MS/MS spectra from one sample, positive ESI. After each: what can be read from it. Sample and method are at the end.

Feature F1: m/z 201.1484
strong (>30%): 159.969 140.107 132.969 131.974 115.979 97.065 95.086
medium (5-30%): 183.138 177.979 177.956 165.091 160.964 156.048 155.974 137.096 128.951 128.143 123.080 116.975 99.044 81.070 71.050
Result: Ion C11H21O3+, likely [M+H]+ of C11H20O3; structure open. Some main peaks are unassigned, so the spectrum may be mixed. tR 2.1 min.

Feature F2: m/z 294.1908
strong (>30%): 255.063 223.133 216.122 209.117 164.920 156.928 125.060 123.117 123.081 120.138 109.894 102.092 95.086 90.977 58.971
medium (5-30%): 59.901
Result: Ion formula probably C13H28NO6+. A better scan would help confirm this. tR 2.6 min.
Peak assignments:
- m/z 95.086 C7H11+ (C6H17NO6 lost)
- m/z 102.092 C5H12NO+ (C8H16O5 lost)
- m/z 123.081 C8H11O+ (C5H17NO5 lost)
- m/z 123.117 C9H15+ (C4H13NO6 lost)
- m/z 125.060 C7H9O2+ (C6H19NO4 lost)
- m/z 209.117 C12H17O3+ (CH11NO3 lost)
- m/z 223.133 C13H19O3+ (H9NO3 lost)

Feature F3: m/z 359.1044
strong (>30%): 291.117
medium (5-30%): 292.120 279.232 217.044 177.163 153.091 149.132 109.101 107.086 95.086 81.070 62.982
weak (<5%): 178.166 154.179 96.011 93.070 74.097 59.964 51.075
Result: Fragments with one fitting formula: 109.101 C8H13+, 107.086 C8H11+, 95.086 C7H11+, 81.070 C6H9+. tR 4.5 min.

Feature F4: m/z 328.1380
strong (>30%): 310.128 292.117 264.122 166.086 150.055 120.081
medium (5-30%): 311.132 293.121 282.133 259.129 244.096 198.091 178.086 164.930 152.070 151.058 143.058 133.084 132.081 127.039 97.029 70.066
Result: Ion C15H22NO7+, likely [M+H]+ of C15H21NO7; structure open. tR 0.5 min.
Peak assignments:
- m/z 70.066 C4H8N+
- m/z 97.029 C5H5O2+
- m/z 120.081 C8H10N+
- m/z 127.039 C6H7O3+
- m/z 132.081 C9H10N+ (C6H12O7 lost)
- m/z 150.055 C8H8NO2+ (C7H14O5 lost)
- m/z 152.070 C8H10NO2+ (C7H12O5 lost)
- m/z 166.086 C9H12NO2+ (C6H10O5 lost)
- m/z 178.086 C10H12NO2+ (C5H10O5 lost)
- m/z 198.091 C13H12NO+ (C2H10O6 lost)
- m/z 244.096 C14H14NO3+ (CH8O4 lost)
- m/z 264.122 C14H18NO4+ (CH2O2 + H2O lost)
- m/z 292.117 C15H18NO5+ (2 H2O lost)
- m/z 310.128 C15H20NO6+ (H2O lost)

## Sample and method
Organism or sample type: Homo sapiens
Acquired on: Q Exactive
Study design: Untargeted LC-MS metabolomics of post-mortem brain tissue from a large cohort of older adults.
This injection: material: brain tissue
Data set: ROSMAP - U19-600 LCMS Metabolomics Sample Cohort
